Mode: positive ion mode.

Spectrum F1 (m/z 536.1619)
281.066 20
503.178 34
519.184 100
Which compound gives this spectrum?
Reads as siloxane background ion. This scan alone may not settle the call. Observed at 3.3 min.

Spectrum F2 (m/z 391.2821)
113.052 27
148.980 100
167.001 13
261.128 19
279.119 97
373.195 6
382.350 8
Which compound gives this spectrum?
Ion formula probably C24H39O4+. This scan alone may not settle the call. Some main peaks are unassigned, so the spectrum may be mixed. Observed at 3.4 min.

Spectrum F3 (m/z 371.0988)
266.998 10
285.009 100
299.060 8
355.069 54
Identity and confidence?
Reads as siloxane background ion. This scan alone may not settle the call. Observed at 3.4 min.

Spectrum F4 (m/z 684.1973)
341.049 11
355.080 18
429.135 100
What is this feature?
Reads as siloxane background ion. This scan alone may not settle the call. Observed at 3.5 min.

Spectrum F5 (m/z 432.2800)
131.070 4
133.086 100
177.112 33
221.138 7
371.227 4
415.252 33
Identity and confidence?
[M+NH4]+ of C18H38O10, probably Nonaethylene glycol, OCCOCCOCCOCCOCCOCCOCCOCCOCCO. Observed at 3.6 min.
Assigned peaks: 131.070 C6H11O3+; 133.086 C6H13O3+; 177.112 C8H17O4+; 221.138 C10H21O5+; 371.227 C16H35O9+ (loss of C2H7NO); 415.252 C18H39O10+ (loss of NH3)
Candidates for C18H38O10 [M+NH4]+, with the chance of each: Nonaethylene glycol, OCCOCCOCCOCCOCCOCCOCCOCCOCCO 77%; none of these 23%

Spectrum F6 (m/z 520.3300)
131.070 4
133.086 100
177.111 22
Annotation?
[M+NH4]+ of C22H46O12, probably undecaethylene glycol, OCCOCCOCCOCCOCCOCCOCCOCCOCCOCCOCCO. Observed at 3.6 min.
Assigned peaks: 131.070 C6H11O3+; 133.086 C6H13O3+; 177.111 C8H17O4+
Candidates for C22H46O12 [M+NH4]+, with the chance of each: undecaethylene glycol, OCCOCCOCCOCCOCCOCCOCCOCCOCCOCCOCCO 87%; none of these 13%

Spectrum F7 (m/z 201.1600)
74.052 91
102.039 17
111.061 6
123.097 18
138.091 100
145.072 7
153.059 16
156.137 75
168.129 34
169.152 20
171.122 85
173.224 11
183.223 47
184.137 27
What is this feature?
Ion formula probably C10H21N2O2+. This scan alone may not settle the call. Some main peaks are unassigned, so the spectrum may be mixed. Observed at 3.7 min.

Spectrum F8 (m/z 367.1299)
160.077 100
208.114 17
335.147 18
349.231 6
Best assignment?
Ion formula C17H23N2O5S+; adduct and structure open. This scan alone may not settle the call. Observed at 3.7 min.

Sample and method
Organism or sample type: Homo sapiens
Mass spectrometer: LTQ Orbitrap Velos
Preparation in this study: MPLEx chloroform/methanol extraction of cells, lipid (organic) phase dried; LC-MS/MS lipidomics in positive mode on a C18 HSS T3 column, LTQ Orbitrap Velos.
This injection: time: 36 h; material: primary lung fibroblasts; method: lipidomics LC-MS/MS, HSST3 column, positive mode; treatment: icMERS-CoV infection
Dataset: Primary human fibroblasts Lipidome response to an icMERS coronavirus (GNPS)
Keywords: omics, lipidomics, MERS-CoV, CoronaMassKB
